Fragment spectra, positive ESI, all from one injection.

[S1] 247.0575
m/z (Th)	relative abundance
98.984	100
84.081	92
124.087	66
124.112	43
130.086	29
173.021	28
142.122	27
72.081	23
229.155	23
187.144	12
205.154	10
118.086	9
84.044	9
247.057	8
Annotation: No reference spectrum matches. Formula: undetermined. By mass alone: 130.086 C6H12NO2+, 124.087 C6H10N3+, 118.086 C5H12NO2+, 84.081 C5H10N+, 84.044 C4H6NO+, 72.081 C4H10N+. Often a marker: 84.081 (lysine or pipecolate immonium); isomers are possible. The spectrum may be mixed. Eluted at 7.6 min. CE 40.

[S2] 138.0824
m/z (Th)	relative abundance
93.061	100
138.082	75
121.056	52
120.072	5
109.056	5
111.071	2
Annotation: Best ion formula, uncertain: C8H10NO+. The selected precursor is its M+2 isotope peak. Eluted at 7.6 min. CE 40.

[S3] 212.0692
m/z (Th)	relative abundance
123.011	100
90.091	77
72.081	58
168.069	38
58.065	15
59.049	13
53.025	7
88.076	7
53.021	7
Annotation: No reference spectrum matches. Formula: undetermined. By mass alone: 90.091 C4H12NO+, 88.076 C4H10NO+, 72.081 C4H10N+, 59.049 C3H7O+, 58.065 C3H8N+. The spectrum may be mixed. Eluted at 7.6 min. CE 40.

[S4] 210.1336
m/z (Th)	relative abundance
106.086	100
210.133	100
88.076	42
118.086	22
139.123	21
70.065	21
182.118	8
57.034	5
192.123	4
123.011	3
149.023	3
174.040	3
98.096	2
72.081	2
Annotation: Likely bis-tris, OCCN(CCO)C(CO)(CO)CO or a close isomer (C8H19NO5, [M+H]+). Likely class: Organonitrogen compounds. Eluted at 7.6 min. CE 40.
Candidates for C8H19NO5 [M+H]+, with the chance of each: bis-tris, OCCN(CCO)C(CO)(CO)CO: 43%; not listed: 57%
Peaks: 57.034 = C3H5O+; 70.065 = C4H8N+; 88.076 = C4H10NO+; 106.086 = C4H12NO2+; 118.086 = C5H12NO2+ (loss of C3H8O3); 192.123 = C8H18NO4+ (loss of H2O); 210.133 = C8H20NO5+ (precursor)

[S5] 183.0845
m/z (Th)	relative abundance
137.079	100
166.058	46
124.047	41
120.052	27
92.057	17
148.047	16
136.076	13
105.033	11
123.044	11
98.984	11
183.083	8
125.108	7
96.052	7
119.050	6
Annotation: Ion formula C9H12NO3+; adduct and structure open. The selected precursor is its M+1 isotope peak. Eluted at 7.6 min. CE 40.

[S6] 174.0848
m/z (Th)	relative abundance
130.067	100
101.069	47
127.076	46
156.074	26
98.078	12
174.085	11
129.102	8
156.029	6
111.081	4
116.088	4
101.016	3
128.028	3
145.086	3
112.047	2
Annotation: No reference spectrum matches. Formula: undetermined. Precursor loses H2O to 156.074. Eluted at 7.6 min. CE 40.

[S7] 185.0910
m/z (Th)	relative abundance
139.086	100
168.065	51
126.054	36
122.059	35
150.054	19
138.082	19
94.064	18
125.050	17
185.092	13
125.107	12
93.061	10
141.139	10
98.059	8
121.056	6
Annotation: C8H13N2O3+; most likely C8H12N2O3 as [M+H]+. No structure assigned. Eluted at 7.6 min. CE 40.
Peaks: 94.064 = C6H8N+ (loss of C2H5NO3); 98.059 = C5H8NO+ (loss of C3H5NO2); 122.059 = C7H8NO+ (loss of CH5NO2); 126.054 = C6H8NO2+ (loss of C2H5NO); 139.086 = C7H11N2O+ (loss of CH2O2); 150.054 = C8H8NO2+ (loss of H2O + NH3); 168.065 = C8H10NO3+ (loss of NH3); 185.092 = C8H13N2O3+ (precursor)

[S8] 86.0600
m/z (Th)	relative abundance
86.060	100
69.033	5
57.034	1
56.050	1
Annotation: C4H8NO+; most likely C4H7NO as [M+H]+. No structure assigned. Eluted at 7.6 min. CE 40.
Candidates, with the chance of each: 2-Pyrrolidinone, OC1=NCCC1 as [M+H]+: 15%; gamma-Aminobutyric acid, NCCCC(=O)O as [M+H-H2O]+: 7%; not listed: 78%
Peaks: 56.050 = C3H6N+ (loss of CH2O); 57.034 = C3H5O+ (loss of CH3N); 69.033 = C4H5O+ (loss of NH3); 86.060 = C4H8NO+ (precursor)

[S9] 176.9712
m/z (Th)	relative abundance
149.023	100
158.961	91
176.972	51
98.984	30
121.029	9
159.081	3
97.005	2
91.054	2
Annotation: Best ion formula, uncertain: CH7O6P2+. Another ion of the same compound would help confirm this. Eluted at 7.6 min. CE 40.

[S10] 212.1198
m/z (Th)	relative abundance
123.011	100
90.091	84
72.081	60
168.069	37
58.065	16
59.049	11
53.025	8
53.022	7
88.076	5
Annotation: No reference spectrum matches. Formula: undetermined. By mass alone: 72.081 C4H10N+, 58.065 C3H8N+. The spectrum may be mixed. Eluted at 7.6 min. CE 40.

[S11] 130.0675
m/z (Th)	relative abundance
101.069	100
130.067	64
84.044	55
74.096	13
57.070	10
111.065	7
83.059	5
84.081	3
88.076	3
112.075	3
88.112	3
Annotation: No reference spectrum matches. Formula: undetermined. By mass alone: 57.070 C4H9+. The spectrum may be mixed. Eluted at 7.7 min. CE 40.

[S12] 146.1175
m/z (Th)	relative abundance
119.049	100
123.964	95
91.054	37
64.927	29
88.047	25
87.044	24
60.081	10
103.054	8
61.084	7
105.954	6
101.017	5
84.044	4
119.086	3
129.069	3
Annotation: Ion formula C7H16NO2+; adduct and structure open. Much of the strong signal is not assigned to this ion. Eluted at 7.7 min. CE 40.

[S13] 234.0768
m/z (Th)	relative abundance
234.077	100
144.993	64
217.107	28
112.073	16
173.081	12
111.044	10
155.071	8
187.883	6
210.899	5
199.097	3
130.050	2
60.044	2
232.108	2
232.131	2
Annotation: C7H17NNaO4S+; most likely C7H17NO4S as [M+Na]+. No structure assigned. Likely class: Organic sulfonic acids and derivatives. Eluted at 7.7 min. CE 40.
Candidates for C7H17NO4S [M+Na]+, with the chance of each: C[N+](C)(CCO)CCCS(=O)(=O)[O-]: 35%; not listed: 65%
Peaks: 111.044 = C6H7O2+; 112.073 = C4H11NNaO+; 144.993 = C3H6NaO3S+ (loss of C4H11NO); 234.077 = C7H17NNaO4S+ (precursor)

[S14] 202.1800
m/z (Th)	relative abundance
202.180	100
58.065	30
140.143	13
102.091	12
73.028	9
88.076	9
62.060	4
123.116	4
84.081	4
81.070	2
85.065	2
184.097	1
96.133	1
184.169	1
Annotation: [M+H]+ of C11H23NO2; a weak lead is 4-Hydroxy-1-(2-hydroxyethyl)-2,2,6,6-tetramethylpiperidine, CC1(C)CC(O)CC(C)(C)N1CCO or something close to it. Eluted at 7.7 min. CE 40.
Candidates for C11H23NO2 [M+H]+, with the chance of each: 4-Hydroxy-1-(2-hydroxyethyl)-2,2,6,6-tetramethylpiperidine, CC1(C)CC(O)CC(C)(C)N1CCO: 37%; 1-(1-hydroxyethyl)-2,2,6,6-tetramethylpiperidin-4-ol, CC(O)N1C(C)(C)CC(O)CC1(C)C: 27%; not listed: 36%
Peaks: 58.065 = C3H8N+; 62.060 = C2H8NO+; 73.028 = C3H5O2+; 81.070 = C6H9+; 84.081 = C5H10N+; 85.065 = C5H9O+; 88.076 = C4H10NO+; 102.091 = C5H12NO+; 123.116 = C9H15+ (loss of C2H9NO2); 140.143 = C9H18N+ (loss of C2H6O2); 202.180 = C11H24NO2+ (precursor)

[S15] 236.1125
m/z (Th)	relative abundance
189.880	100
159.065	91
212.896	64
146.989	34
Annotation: Ion formula C9H18NO6+; adduct and structure open. This scan alone may not settle the call. Eluted at 7.7 min. CE 40.

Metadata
MS platform: Thermo Q Exactive HF-X Orbitrap
Sample metadata: run type: pooled QC; method: data-dependent MS/MS, positive mode; chromatography: HILIC; SeQuant ZIC- pHILIC (150 x 2.1mm,5um); material: Brain
Data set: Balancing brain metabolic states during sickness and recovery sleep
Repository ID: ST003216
